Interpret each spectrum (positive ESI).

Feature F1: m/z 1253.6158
115.037 : 7 (C5H7O3+)
133.050 : 15 (C5H9O4+)
141.018 : 17 (C6H5O4+)
145.049 : 31 (C6H9O4+)
159.028 : 17 (C6H7O5+)
163.060 : 42 (C6H11O5+)
177.038 : 12 (C6H9O6+)
177.166 : 7
203.179 : 10 (C15H23+)
217.070 : 7 (C9H13O6+)
217.194 : 11 (C16H25+)
259.080 : 13 (C11H15O7+)
295.102 : 25 (C11H19O9+)
295.241 : 8 (C22H31+)
321.082 : 12 (C12H17O10+)
325.111 : 12 (C12H21O10+)
339.092 : 14 (C12H19O11+)
365.318 : 12 (C27H41+)
405.352 : 26
406.353 : 15
423.361 : 100 (C30H47O+)
424.365 : 34
425.377 : 11 (C30H49O+)
441.372 : 37 (C30H49O2+)
442.378 : 9
581.384 : 12
599.391 : 23
617.403 : 7
Assignment: Tentatively CC1(C)CC(OC2OCC(O)C(O)C2OC2OC(CO)C(O)C(O)C2O)C2(C)CCC3(C)C(=CCC4C5(C)CCC(OC6OC(C(=O)O)C(O)C(O)C6OC6OC(CO)C(O)C(O)C6OC6OC(CO)C(O)C(O)C6O)C(C)(CO)C5CCC43C)C2C1 or a related isomer (C59H96O28, [M+H]+). (p = 0.51). It comes off at 5.3 min.

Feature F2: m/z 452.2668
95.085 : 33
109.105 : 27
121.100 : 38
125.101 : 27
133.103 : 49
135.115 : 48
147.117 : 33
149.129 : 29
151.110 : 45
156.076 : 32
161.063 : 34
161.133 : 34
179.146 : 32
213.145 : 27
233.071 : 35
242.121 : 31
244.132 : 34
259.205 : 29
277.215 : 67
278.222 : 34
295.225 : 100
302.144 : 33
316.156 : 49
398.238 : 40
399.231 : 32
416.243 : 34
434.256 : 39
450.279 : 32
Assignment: Precursor loses H2O to 434.256, 2 H2O to 416.243. Low-mass fragments fit 147.117 C11H15+. It comes off at 5.3 min.

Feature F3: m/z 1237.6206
133.050 : 21 (C5H9O4+)
141.017 : 9 (C6H5O4+)
145.049 : 18 (C6H9O4+)
149.132 : 10 (C11H17+)
163.059 : 16 (C6H11O5+)
177.164 : 9 (C13H21+)
191.178 : 10 (C14H23+)
201.164 : 9 (C15H21+)
203.179 : 9 (C15H23+)
217.196 : 8 (C16H25+)
223.064 : 12
259.077 : 8 (C18H11O2+)
279.107 : 13 (C11H19O8+)
287.073 : 11 (C12H15O8+)
295.104 : 11 (C11H19O9+)
305.084 : 11 (C12H17O9+)
321.081 : 13 (C12H17O10+)
339.093 : 8 (C12H19O11+)
405.350 : 27 (C30H45+)
406.355 : 18
423.360 : 100 (C30H47O+)
424.365 : 27
425.362 : 12
441.371 : 15 (C30H49O2+)
442.368 : 8
581.377 : 11
599.397 : 17
617.396 : 15
Assignment: Tentatively CC1OC(OC2C(OC3C(OC4CCC5(C)C(CCC6(C)C5CC=C5C7CC(C)(C)CC(OC8OCC(O)C(O)C8OC8OC(CO)C(O)C(O)C8O)C7(C)CCC56C)C4(C)CO)OC(C(=O)O)C(O)C3O)OC(CO)C(O)C2O)C(O)C(O)C1O or a related isomer (C59H96O27, [M+H]+). (p = 0.51). It comes off at 5.4 min.
Structure candidates for C59H96O27 [M+H]+, most likely first: CC1OC(OC2C(OC3C(C(=O)O)OC(OC4CCC5(C)C(CCC6(C)C5CCC57OCC8(CCC(C)(C)CC85)C(O)CC67C)C4(C)C)C(OC4OC(CO)C(OC5OC(CO)C(O)C5O)C(O)C4O)C3O)OC(CO)C(O)C2O)C(O)C(O)C1O 7%; CC1OC(OC2C(OC3C(O)C(C(=O)O)OC(OC4CCC5(C)C(CCC6(C)C5CCC57OCC8(CCC(C)(C)CC85)C(O)CC67C)C4(C)C)C3OC3OC(CO)C(OC4OCC(O)C(O)C4O)C(O)C3O)OC(CO)C(O)C2O)C(O)C(O)C1O 6%; CC1OC(OC2C(OC3C(OC4CCC5(C)C(CCC6(C)C5CC=C5C7CC(C)(C)CC(OC8OCC(O)C(O)C8OC8OC(CO)C(O)C(O)C8O)C7(C)CCC56C)C4(C)CO)OC(C(=O)O)C(O)C3O)OC(CO)C(O)C2O)C(O)C(O)C1O 4%; something else 83%

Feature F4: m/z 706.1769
106.028 : 100 (C6H4NO+)
107.032 : 8
110.071 : 2
120.079 : 4
124.039 : 44 (C6H6NO2+)
125.043 : 3
133.086 : 3
136.075 : 2
163.039 : 2
185.070 : 4 (C11H9N2O+)
229.062 : 27
230.065 : 6
232.060 : 8
233.059 : 4
262.112 : 2
337.079 : 7
355.089 : 5
356.088 : 2
460.112 : 18
461.116 : 4
539.154 : 3
583.144 : 87
584.148 : 25
585.153 : 8
586.177 : 2
601.160 : 5
704.268 : 2
706.174 : 39 (C36H28N5O11+ (precursor))
Assignment: Tentative composition C36H28N5O11+. (p = 0.61). It comes off at 5.4 min.
Structure candidates for C36H27N5O11 [M+H]+, most likely first: O=C(OCC1OC(OC(=O)c2cccnc2)C(OC(=O)c2cccnc2)C(OC(=O)c2cccnc2)C1OC(=O)c1cccnc1)c1cccnc1 (in silico) 9%; O=C(OC1C(O)C(OC(=O)c2cccnc2)C(OC(=O)c2cccnc2)C(OC(=O)c2cccnc2)C1OC(=O)c1cccnc1)c1cccnc1 8%; O=CC(OC(=O)c1cccnc1)C(OC(=O)c1cccnc1)C(OC(=O)c1cccnc1)C(COC(=O)c1cccnc1)OC(=O)c1cccnc1 6%; something else 77%

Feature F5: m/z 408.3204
91.057 : 5
95.060 : 27 (C5H7N2+)
97.101 : 4 (C7H13+)
110.071 : 6 (C5H8N3+)
112.086 : 33 (C5H10N3+)
113.070 : 7 (C5H9N2O+)
113.092 : 7
139.110 : 4
146.058 : 5 (C9H8NO+)
156.074 : 6
159.114 : 6
169.120 : 5
188.070 : 5 (C11H10NO2+)
199.109 : 5
203.123 : 4
215.141 : 5
240.145 : 4
261.220 : 4 (C18H29O+)
279.168 : 8 (C15H23N2O3+)
293.113 : 5
301.103 : 5
342.108 : 4
373.288 : 6 (C23H37N2O2+)
379.299 : 5
391.299 : 16
392.295 : 5
406.173 : 4
408.320 : 100 (C23H42N3O3+ (precursor))
Assignment: Tentative composition C23H42N3O3+. A better scan would help confirm this. (p = 0.78). It comes off at 5.5 min.

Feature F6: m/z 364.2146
91.055 : 33 (C7H7+)
95.085 : 23 (C7H11+)
105.001 : 24
105.070 : 34 (C8H9+)
107.085 : 59 (C8H11+)
109.100 : 54 (C8H13+)
119.085 : 61 (C9H11+)
121.100 : 39 (C9H13+)
123.043 : 23 (C7H7O2+)
123.116 : 44 (C9H15+)
124.036 : 21
133.101 : 100 (C10H13+)
135.117 : 22 (C10H15+)
137.094 : 70 (C9H13O+)
141.090 : 22 (C8H13O2+)
147.117 : 60 (C11H15+)
149.096 : 24 (C10H13O+)
151.111 : 22 (C10H15O+)
157.096 : 26
163.149 : 32 (C12H19+)
165.162 : 34 (C12H21+)
174.091 : 24 (C11H12NO+)
189.166 : 64
190.165 : 26
207.176 : 25 (C14H23O+)
254.148 : 20
265.177 : 24 (C16H25O3+)
306.154 : 21
Assignment: Tentative composition C20H30NO5+. The call may need more than this one scan. (p = 0.65). It comes off at 5.5 min.

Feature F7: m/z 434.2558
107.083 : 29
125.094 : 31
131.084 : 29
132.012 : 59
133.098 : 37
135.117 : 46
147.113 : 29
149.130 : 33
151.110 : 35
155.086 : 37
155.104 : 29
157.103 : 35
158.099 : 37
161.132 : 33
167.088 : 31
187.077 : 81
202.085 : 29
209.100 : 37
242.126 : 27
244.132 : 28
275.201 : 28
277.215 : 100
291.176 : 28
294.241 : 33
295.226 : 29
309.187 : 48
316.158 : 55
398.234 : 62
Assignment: Precursor loses 2 H2O to 398.234. Low-mass fragments fit 161.132 C12H17+, 135.117 C10H15+. It comes off at 5.6 min.

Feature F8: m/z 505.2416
131.086 : 15 (C10H11+)
135.079 : 11 (C9H11O+)
138.008 : 11
156.092 : 11
163.038 : 14 (C9H7O3+)
177.096 : 12
193.119 : 14
255.138 : 22 (C17H19O2+)
273.143 : 16
275.200 : 12 (C18H27O2+)
277.214 : 22 (C18H29O2+)
299.135 : 13 (C11H23O9+)
311.200 : 25 (C21H27O2+)
329.101 : 16 (C18H17O6+)
329.211 : 100 (C21H29O3+)
329.251 : 15
330.215 : 25
380.219 : 13
381.164 : 11
393.215 : 12
438.970 : 12
448.324 : 12
467.351 : 21
484.347 : 14
489.265 : 11
502.362 : 27
503.366 : 28
505.236 : 15 (C27H37O9+ (precursor))
Assignment: Tentative composition C27H37O9+. A better scan would help confirm this. (p = 0.70). It comes off at 5.7 min.

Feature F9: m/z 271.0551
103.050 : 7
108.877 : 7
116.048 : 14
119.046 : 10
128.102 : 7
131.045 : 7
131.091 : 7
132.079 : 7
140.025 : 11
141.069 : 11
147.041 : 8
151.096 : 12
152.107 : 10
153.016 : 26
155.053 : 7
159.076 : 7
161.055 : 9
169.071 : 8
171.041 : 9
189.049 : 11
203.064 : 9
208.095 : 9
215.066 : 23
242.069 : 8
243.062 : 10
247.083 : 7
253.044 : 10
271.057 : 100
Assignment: Precursor loses H2O to 253.044. Formula candidates: C10H11N2O7+ (score 0.68, explains 68%). The first would be C10H10N2O7 as [M+H]+. If C10H11N2O7+: main product ions: 253.044 C10H9N2O6+, 243.062 C9H11N2O6+, 215.066 C8H11N2O5+, 189.049 C6H9N2O5+, 171.041 C6H7N2O4+, 153.016 C7H5O4+, 131.045 C4H7N2O3+, 119.046 C3H7N2O3+, 116.048 C8H6N+, 103.050 C3H7N2O2+. It comes off at 5.8 min.

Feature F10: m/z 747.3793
124.079 : 6
133.083 : 27
144.079 : 11
159.115 : 5 (C12H15+)
161.134 : 4
166.090 : 5
177.114 : 6
213.169 : 5
221.140 : 7
241.194 : 6 (C18H25+)
245.153 : 8 (C16H21O2+)
319.236 : 6
337.254 : 8
338.248 : 6
355.262 : 100 (C24H35O2+)
356.265 : 30
357.273 : 7
373.271 : 37 (C24H37O3+)
374.276 : 9
392.284 : 4
406.188 : 5
482.289 : 4
513.296 : 5
513.348 : 5
515.747 : 4
525.284 : 5 (C24H45O12+)
531.294 : 4 (C23H47O13+)
747.372 : 5 (C36H59O16+ (precursor))
Assignment: Ion C36H59O16+, likely [M+H]+ of C36H58O16; structure open. Class: Steroids and steroid derivatives. A better scan would help confirm this. (p = 0.90). It comes off at 6.0 min.
Structure candidates for C36H58O16 [M+H]+, most likely first: CC(CCC(=O)O)C1CCC2C3C(O)CC4CC(OC5OC(C(=O)O)C(OC6OC(CO)C(O)C(O)C6O)C(O)C5O)CCC4(C)C3CC(O)C12C (in silico) 8%; CC(CCC(=O)O)C1CCC2C3C(O)CC4CC(OC5OC(CO)C(OC6OC(C(=O)O)C(O)C(O)C6O)C(O)C5O)CCC4(C)C3CC(O)C12C (in silico) 3%; something else 89%

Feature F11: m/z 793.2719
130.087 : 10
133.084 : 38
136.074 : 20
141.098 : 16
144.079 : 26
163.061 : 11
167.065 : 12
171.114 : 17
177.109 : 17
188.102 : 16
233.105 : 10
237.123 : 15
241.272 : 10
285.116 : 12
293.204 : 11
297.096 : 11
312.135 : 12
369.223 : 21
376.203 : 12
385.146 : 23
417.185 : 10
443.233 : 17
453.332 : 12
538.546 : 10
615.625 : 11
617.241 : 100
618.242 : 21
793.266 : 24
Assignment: Precursor loses C6H8O6 to 617.241. Low-mass fragments fit 130.087 C6H12NO2+. It comes off at 6.1 min.

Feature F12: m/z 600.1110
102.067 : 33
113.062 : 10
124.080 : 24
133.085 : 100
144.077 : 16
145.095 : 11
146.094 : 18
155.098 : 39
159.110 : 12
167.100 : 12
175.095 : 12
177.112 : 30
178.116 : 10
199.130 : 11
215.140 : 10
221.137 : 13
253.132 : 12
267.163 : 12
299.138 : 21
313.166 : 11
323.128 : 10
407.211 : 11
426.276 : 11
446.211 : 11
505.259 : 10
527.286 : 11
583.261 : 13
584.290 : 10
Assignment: Low-mass fragments fit 145.095 C6H13N2O2+. It comes off at 6.1 min.

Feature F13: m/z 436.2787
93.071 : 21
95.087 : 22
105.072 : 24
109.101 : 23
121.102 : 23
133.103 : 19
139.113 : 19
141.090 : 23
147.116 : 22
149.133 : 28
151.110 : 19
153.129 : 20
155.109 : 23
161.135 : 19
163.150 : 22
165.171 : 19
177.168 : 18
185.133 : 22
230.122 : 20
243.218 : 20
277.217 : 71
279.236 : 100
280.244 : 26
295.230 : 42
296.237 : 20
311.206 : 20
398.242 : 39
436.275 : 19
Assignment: Tentative composition C26H39NNaO3+. This ion alone may not settle the call. It comes off at 6.2 min.

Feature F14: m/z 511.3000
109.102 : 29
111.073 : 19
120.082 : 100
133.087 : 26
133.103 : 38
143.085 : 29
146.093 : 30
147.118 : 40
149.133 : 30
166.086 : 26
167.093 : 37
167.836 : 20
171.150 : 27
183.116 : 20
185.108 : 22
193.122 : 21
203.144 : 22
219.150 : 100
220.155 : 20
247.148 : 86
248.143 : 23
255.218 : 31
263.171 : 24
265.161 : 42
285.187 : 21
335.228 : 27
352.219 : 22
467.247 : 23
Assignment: Low-mass fragments fit 171.150 C9H19N2O+, 149.133 C11H17+, 143.085 C11H11+, 109.102 C8H13+. It comes off at 6.2 min.

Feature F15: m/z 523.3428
102.066 : 26
111.083 : 27
114.056 : 19 (C5H8NO2+)
130.065 : 22 (C9H8N+)
133.086 : 55
136.073 : 24
145.101 : 21 (C11H13+)
147.119 : 21
163.113 : 20 (C11H15O+)
177.111 : 59
196.090 : 20
209.133 : 32 (C16H17+)
215.111 : 26
227.142 : 22 (C16H19O+)
229.152 : 35 (C11H21N2O3+)
235.150 : 25
249.162 : 20 (C19H21+)
293.232 : 27 (C15H33O5+)
319.242 : 21
337.253 : 100
338.260 : 70
351.156 : 20 (C17H23N2O6+)
369.203 : 22 (C18H29N2O6+)
394.276 : 77
395.281 : 21
449.250 : 19 (C25H37O7+)
469.307 : 30 (C28H41N2O4+)
487.218 : 19
Assignment: Ion formula C28H47N2O7+; adduct and structure open. A better scan would help confirm this. (p = 0.91). It comes off at 6.2 min.
Structure candidates, most likely first: Asn-CA, CC(CCC(=O)NC(CC(N)=O)C(=O)O)C1CCC2C3C(O)CC4CC(O)CCC4(C)C3CC(O)C12C as [M+H]+ 6%; CC(CCC(=O)ON1C(=O)CCC1=O)C1CCC2C3C(O)CC4CC(O)CCC4(C)C3CC(O)C12C as [M+NH4]+ 5%; CC(CCC(=O)NCC(=O)NCC(=O)O)C1CCC2C3C(O)CC4CC(O)CCC4(C)C3CC(O)C12C as [M+H]+ 5%; something else 84%

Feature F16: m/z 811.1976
106.028 : 100 (C6H4NO+)
107.031 : 6
124.038 : 12 (C6H6NO2+)
229.059 : 22 (C12H9N2O3+)
230.061 : 3
337.079 : 4
442.101 : 4
460.111 : 12
461.113 : 2
565.131 : 3
688.163 : 10
689.168 : 4
811.195 : 35 (C42H31N6O12+ (precursor))
Assignment: [M+H]+ of C42H30N6O12, probably inositol hexanicotinate, O=C(OC1C(OC(=O)c2cccnc2)C(OC(=O)c2cccnc2)C(OC(=O)c2cccnc2)C(OC(=O)c2cccnc2)C1OC(=O)c1cccnc1)c1cccnc1. Class: Carboxylic acids and derivatives. (p = 0.81). It comes off at 6.3 min.
Structure candidates for C42H30N6O12 [M+H]+, most likely first: inositol hexanicotinate, O=C(OC1C(OC(=O)c2cccnc2)C(OC(=O)c2cccnc2)C(OC(=O)c2cccnc2)C(OC(=O)c2cccnc2)C1OC(=O)c1cccnc1)c1cccnc1 81%; something else 19%

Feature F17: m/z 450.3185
107.084 : 28 (C8H11+)
121.100 : 34 (C9H13+)
135.115 : 31 (C10H15+)
145.098 : 25
147.115 : 34 (C11H15+)
149.132 : 39 (C11H17+)
154.096 : 63
157.059 : 30
158.081 : 33 (C7H12NO3+)
159.114 : 27
161.129 : 25
175.145 : 43
177.126 : 31 (C12H17O+)
189.124 : 23
189.158 : 29
201.162 : 40 (C15H21+)
212.124 : 25
215.176 : 52 (C16H23+)
238.139 : 35
255.205 : 25
264.152 : 29
306.199 : 31
321.252 : 41
322.259 : 23 (C16H36NO5+)
339.265 : 71 (C24H35O+)
391.294 : 27
414.296 : 100 (C26H40NO3+)
415.298 : 27
Assignment: Ion C26H44NO5+, likely [M+H]+ of C26H43NO5; structure open. Class: Steroids and steroid derivatives. (p = 0.89). It comes off at 6.5 min.
Structure candidates for C26H43NO5 [M+H]+, most likely first: glycodeoxycholic acid, CC(CCC(=O)NCC(=O)O)C1CCC2C3CCC4CC(O)CCC4(C)C3CC(O)C12C 28%; CC(CCC(=O)NCC(=O)O)C1CCC2C3C(O)CC4C(O)CCCC4(C)C3CCC12C 6%; something else 66%

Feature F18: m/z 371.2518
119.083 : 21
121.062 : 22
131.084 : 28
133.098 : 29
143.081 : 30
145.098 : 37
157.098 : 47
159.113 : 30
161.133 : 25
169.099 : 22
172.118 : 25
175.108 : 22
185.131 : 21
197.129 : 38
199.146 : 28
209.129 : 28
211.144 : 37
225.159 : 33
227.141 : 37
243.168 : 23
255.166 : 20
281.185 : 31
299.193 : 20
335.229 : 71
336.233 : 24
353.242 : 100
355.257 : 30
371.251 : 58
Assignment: Precursor loses H2O to 353.242, 2 H2O to 335.229. Formula candidates: C19H35N2O5+ (score 0.77, explains 96%). The first would be C19H34N2O5 as [M+H]+. If C19H35N2O5+: assigned ions: 353.242 C19H33N2O4+, 335.229 C19H31N2O3+, 299.193 C15H27N2O4+, 281.185 C15H25N2O3+, 243.168 C12H23N2O3+, 227.141 C16H19O+, 225.159 C12H21N2O2+, 211.144 C11H19N2O2+, 209.129 C11H17N2O2+, 199.146 C15H19+, 197.129 C10H17N2O2+, 185.131 C14H17+, 175.108 C7H15N2O3+, 169.099 C13H13+, 161.133 C12H17+, 159.113 C7H15N2O2+, 157.098 C7H13N2O2+, 145.098 C6H13N2O2+, 143.081 C6H11N2O2+, 133.098 C5H13N2O2+, 131.084 C10H11+, 121.062 C3H9N2O3+. It comes off at 6.6 min.

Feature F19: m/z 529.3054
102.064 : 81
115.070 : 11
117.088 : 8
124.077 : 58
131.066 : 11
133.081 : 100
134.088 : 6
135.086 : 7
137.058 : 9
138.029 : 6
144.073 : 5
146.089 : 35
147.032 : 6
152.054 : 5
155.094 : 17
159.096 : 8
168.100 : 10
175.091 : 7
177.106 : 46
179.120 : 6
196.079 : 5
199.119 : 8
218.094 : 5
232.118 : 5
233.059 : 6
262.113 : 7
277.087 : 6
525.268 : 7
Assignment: Low-mass fragments fit 124.077 C7H10NO+, 102.064 C3H8N3O+. It comes off at 7.0 min.

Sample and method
The study covers: Homo sapiens, Rattus norvegicus
Instrument: maXis
Preparation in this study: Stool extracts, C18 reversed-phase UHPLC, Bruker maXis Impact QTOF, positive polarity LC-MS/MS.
Sample: method: C18 RP-UHPLC, positive mode, Bruker maXis Impact; material: stool
Study: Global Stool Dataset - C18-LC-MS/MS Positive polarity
